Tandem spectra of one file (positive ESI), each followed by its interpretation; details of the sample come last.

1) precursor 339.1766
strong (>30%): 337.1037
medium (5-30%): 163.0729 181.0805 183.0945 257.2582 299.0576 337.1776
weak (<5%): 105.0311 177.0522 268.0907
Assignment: Tentative composition C16H28NaO6+. Some main peaks are unassigned, so the spectrum may be mixed. RT = 1.5 min

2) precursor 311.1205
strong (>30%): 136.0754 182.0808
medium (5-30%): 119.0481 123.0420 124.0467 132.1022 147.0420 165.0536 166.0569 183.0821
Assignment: Tentatively Glutamyltyrosine, NC(CCC(=O)NC(Cc1ccc(O)cc1)C(=O)O)C(=O)O or a related isomer (C14H18N2O6, [M+H]+). RT = 0.4 min.
Fragment ions: 182.0808 = C9H12NO3+ (C5H7NO3 lost); 165.0536 = C9H9O3+ (C5H10N2O3 lost); 147.0420 = C9H7O2+ (C5H12N2O4 lost); 136.0754 = C8H10NO+ (C6H9NO5 lost); 132.1022 = C6H14NO2+ (C8H5NO4 lost); 123.0420 = C7H7O2+ (C7H12N2O4 lost); 119.0481 = C8H7O+ (C6H12N2O5 lost)
Possible structures for C14H18N2O6 [M+H]+ (probability): Glutamyltyrosine, NC(CCC(=O)NC(Cc1ccc(O)cc1)C(=O)O)C(=O)O: 45%; alpha-Glutamyl-Tyrosine, NC(CCC(=O)O)C(=O)NC(Cc1ccc(O)cc1)C(=O)O: 3%; other: 52%

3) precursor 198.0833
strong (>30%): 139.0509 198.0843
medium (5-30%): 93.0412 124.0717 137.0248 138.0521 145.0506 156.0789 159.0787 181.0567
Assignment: Composition C6H13N3NaO3+; not identified further. This ion alone may not settle the call. RT = 0.3 min

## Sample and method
Organism: Homo sapiens
MS platform: maXis
Preparation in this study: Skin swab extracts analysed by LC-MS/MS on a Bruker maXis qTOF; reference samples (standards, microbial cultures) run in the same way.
Material: skin swab
Title: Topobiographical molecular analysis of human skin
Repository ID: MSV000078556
